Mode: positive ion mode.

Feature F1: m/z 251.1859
MAJOR: [117.091 [C6H13O2+ (C6H14O3 lost)]]
MODERATE: [146.060 174.055 205.122 233.118 251.184 [C12H27O5+ precursor]]
MINOR: [105.070 [C8H9+ (C4H18O5 lost)] 145.101 147.055 159.118 163.075 175.133 [C9H19O3+ (C3H8O2 lost)] 177.054 233.081]
Best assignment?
Ion C12H27O5+, likely [M+H]+ of C12H26O5; structure open. Likely class: Organooxygen compounds. This scan alone may not settle the call. Observed at 2.4 min.
Chance of each structure for C12H26O5 [M+H]+: 26% CC(O)COCC(C)OC(C)COCC(C)O; 16% Tetrapropylene glycol, CC(O)COC(C)COC(C)COC(C)CO; 15% CC(O)COC(C)COCC(C)OCC(C)O; 8% 1-[2-[2-(2-hydroxypropoxy)propoxy]propoxy]propan-2-ol, CC(O)COCC(C)OCC(C)OCC(C)O; 8% 3-[3-[3-(3-hydroxypropoxy)propoxy]propoxy]propan-1-ol, OCCCOCCCOCCCOCCCO; 27% other

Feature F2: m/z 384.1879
MAJOR: [169.065 [C12H9O+]]
MODERATE: [85.029 [C4H5O2+] 87.008 [C3H3O3+] 97.029 [C5H5O2+] 105.018 [C3H5O4+] 109.028 [C6H5O2+] 127.039 [C6H7O3+] 145.050 [C6H9O4+] 231.050]
MINOR: [81.034 [C5H5O+] 159.029 [C6H7O5+] 213.039]
What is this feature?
Ion C15H30NO10+, likely [M+NH4]+ of C15H26O10; structure open. This scan alone may not settle the call. Observed at 2.4 min.
Chance of each structure for C15H26O10 [M+NH4]+: 14% CCCCOCCOC1OC(COC(=O)CC(=O)O)C(O)C(O)C1O (in silico); 86% other

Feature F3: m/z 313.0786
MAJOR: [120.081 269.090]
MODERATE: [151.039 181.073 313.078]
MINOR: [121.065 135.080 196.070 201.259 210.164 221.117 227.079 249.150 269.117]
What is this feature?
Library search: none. Tentative formulas, best first: C9H18N2O8P+ (66% of fragment height). By mass alone: 135.080 C9H11O+, 120.081 C8H10N+. Observed at 2.5 min.

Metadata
Organism: Cucumis melo
Acquired on: q-exactive
Study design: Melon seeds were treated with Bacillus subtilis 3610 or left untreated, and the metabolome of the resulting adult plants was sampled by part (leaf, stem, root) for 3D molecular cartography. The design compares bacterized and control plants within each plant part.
Material: root
Treatment: seed bacterization with Bacillus subtilis 3610
Time: 45 days plant
Dataset: Bacterized plants 2 - control and 3610
Keywords: Bacillus, melon
